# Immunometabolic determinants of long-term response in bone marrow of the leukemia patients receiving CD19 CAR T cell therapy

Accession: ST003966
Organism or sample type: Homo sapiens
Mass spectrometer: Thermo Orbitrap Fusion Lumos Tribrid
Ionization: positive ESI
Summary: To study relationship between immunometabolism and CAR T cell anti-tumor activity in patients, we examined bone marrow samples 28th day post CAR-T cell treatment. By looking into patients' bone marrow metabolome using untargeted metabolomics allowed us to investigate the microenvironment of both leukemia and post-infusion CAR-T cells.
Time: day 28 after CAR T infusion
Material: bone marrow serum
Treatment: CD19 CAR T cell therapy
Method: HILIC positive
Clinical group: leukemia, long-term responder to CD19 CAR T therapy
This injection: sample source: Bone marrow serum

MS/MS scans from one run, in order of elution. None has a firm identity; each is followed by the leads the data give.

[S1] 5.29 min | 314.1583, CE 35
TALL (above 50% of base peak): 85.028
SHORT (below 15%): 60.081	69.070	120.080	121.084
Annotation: Likely Phe-Phe, NC(Cc1ccccc1)C(=O)NC(Cc1ccccc1)C(=O)O or a close isomer (C18H20N2O3, [M+H]+). The selected precursor is its M+1 isotope peak. (p = 0.89) The spectrum may be mixed.

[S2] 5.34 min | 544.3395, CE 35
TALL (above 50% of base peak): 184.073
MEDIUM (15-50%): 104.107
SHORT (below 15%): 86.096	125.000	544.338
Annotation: Tentative composition C26H52NNaO7P+. Likely class: Glycerophospholipids. This ion alone may not settle the call. (p = 0.86)

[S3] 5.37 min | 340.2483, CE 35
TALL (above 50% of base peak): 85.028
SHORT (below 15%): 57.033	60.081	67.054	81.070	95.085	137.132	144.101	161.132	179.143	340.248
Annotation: Probably CAR 12:2, C19H33NO4, as [M+H]+. (p = 0.80)

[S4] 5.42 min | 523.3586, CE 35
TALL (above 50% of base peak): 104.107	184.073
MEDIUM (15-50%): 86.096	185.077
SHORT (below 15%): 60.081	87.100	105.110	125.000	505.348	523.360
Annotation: The ion is C26H53NO7P+. Likely class: Glycerophospholipids. The selected precursor is its M+1 isotope peak. (p = 0.98)

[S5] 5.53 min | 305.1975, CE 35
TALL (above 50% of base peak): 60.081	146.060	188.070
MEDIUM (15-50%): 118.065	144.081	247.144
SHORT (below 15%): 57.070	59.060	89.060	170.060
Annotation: Tentative formulas, best first: C16H25N4O2+ 0.83. The first would be C16H24N4O2 as [M+H]+. Low-mass fragments fit 144.081 C10H10N+, 118.065 C8H8N+, 60.081 C3H10N+.

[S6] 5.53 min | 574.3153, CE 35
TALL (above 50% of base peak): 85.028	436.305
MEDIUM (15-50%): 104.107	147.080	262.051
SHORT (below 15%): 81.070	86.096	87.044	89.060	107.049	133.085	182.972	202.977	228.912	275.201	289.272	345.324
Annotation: Low-mass fragments fit 107.049 C7H7O+, 104.107 C5H14NO+, 85.028 C4H5O2+.

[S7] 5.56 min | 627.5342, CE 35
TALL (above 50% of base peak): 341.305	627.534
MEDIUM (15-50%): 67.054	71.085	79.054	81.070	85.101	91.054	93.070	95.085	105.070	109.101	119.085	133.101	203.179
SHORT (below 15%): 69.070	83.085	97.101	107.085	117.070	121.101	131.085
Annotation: Tentative composition C41H71O4+. (p = 0.51)

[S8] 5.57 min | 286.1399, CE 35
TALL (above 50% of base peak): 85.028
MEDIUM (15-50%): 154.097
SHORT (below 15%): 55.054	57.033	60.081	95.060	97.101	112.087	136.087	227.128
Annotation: Low-mass fragments fit 95.060 C5H7N2+, 85.028 C4H5O2+, 60.081 C3H10N+. The spectrum may be mixed.

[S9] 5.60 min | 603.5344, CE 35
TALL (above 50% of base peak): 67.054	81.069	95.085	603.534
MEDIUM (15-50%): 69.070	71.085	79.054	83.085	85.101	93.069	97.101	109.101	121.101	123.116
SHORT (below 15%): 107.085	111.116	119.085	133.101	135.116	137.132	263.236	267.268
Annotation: C39H71O4+; most likely C39H72O5 as [M+H-H2O]+. No structure assigned. (p = 0.78)

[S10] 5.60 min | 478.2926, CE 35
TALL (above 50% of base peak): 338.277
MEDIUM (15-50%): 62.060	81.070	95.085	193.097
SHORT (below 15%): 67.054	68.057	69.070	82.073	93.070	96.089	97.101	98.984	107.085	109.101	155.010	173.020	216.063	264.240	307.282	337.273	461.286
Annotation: The ion is C23H45NO7P+.

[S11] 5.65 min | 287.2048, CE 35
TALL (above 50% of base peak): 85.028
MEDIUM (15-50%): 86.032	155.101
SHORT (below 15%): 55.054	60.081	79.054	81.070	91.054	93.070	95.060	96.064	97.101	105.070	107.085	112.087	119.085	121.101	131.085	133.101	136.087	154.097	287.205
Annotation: The ion is C15H28NO4+. The selected precursor is its M+1 isotope peak. (p = 0.98)

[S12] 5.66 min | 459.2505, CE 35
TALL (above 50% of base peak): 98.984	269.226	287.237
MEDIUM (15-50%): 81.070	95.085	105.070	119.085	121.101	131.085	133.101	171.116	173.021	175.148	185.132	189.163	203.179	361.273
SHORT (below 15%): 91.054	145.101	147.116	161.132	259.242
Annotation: A weak lead: LPA 20:4, C23H39O7P, [M+H]+. (p = 0.65)

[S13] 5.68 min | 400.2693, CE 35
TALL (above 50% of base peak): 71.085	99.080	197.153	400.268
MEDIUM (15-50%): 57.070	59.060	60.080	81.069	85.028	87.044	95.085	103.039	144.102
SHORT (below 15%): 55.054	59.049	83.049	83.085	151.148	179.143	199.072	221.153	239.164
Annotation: C21H38NO6+; most likely C21H37NO6 as [M+H]+. No structure assigned. (p = 0.79)

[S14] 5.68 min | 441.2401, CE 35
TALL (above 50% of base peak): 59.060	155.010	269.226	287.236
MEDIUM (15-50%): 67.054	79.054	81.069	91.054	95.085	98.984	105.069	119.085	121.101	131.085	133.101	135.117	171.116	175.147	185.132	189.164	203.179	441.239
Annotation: Tentative composition C23H38O6P+. This ion alone may not settle the call. (p = 0.84)

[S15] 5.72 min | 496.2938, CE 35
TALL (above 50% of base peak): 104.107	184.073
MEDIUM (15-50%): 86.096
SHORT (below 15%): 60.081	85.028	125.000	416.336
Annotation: Tentative formulas, best first: C23H48NO6P2+ 0.17. Low-mass fragments fit 104.107 C5H14NO+, 86.096 C5H12N+, 85.028 C4H5O2+. The spectrum may be mixed.

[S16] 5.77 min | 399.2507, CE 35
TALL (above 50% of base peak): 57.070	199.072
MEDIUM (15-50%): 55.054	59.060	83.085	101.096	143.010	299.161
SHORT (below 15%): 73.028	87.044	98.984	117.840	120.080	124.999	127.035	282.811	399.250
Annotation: Tentative formulas, best first: C18H40O7P+ 0.83; C23H36NaO4+ 0.12. The first would be C18H39O7P as [M+H]+. Low-mass fragments fit 83.085 C6H11+, 57.070 C4H9+, 55.054 C4H7+.

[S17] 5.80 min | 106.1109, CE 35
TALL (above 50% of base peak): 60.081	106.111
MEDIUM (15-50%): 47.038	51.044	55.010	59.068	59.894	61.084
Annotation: Neutral losses: C3H9N to 47.038. Low-mass fragments fit 60.081 C3H10N+.

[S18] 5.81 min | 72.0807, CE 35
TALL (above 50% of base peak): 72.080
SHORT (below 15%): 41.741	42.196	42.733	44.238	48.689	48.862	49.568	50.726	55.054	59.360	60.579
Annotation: The ion is C4H10N+. This scan alone may not settle the call.

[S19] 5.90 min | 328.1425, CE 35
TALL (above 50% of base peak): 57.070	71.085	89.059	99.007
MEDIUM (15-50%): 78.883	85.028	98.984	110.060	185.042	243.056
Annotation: The ion is C12H26NO7S+. This scan alone may not settle the call. (p = 0.98)

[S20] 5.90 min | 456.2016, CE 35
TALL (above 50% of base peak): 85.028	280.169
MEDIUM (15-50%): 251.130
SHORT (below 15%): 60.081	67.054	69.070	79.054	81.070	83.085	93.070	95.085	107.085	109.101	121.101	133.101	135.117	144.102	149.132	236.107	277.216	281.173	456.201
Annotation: Neutral losses: C6H8O6 to 280.169. Low-mass fragments fit 121.101 C9H13+, 85.028 C4H5O2+, 60.081 C3H10N+.

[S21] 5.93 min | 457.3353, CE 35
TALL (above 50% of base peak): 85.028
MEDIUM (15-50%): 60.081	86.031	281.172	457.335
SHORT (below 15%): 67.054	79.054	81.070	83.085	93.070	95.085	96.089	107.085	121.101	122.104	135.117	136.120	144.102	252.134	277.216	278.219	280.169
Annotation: Probably CAR 18:2;O2, C25H45NO6, as [M+H]+. The selected precursor is its M+1 isotope peak. (p = 0.81)

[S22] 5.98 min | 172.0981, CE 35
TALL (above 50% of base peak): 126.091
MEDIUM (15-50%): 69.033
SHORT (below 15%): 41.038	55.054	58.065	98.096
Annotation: Low-mass fragments fit 126.091 C7H12NO+, 69.033 C4H5O+, 58.065 C3H8N+.
